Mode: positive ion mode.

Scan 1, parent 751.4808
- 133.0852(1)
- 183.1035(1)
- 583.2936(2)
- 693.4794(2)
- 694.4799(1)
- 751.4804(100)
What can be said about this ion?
Ion C36H72NaO14+, likely [M+Na]+ of C36H72O14; structure open. Retention 6.4 min.
Structure candidates for C36H72O14 [M+Na]+, most likely first: CCCCCCCCCCCCOCCOCCOCCOCCOCCOCCOCCOCCOCCOCCOCCOCC(=O)O: 50%; none of these: 50%
Peak assignments: 751.4804: C36H72NaO14+ (precursor); 693.4794: C36H69O12+ loss of H3NaO2; 583.2936: C24H48NaO14+; 133.0852: C6H13O3+

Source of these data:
Sample origin: Atta texana
Instrument: maXis
This injection: extract: dichloromethane-methanol (2:1); material: ant trash material; setting: trash location TB; method: C18 reversed phase LC, maXis Q-TOF, ESI positive
Project: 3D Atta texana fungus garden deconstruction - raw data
Keywords: Atta texana, Fungus-growing Atta texana
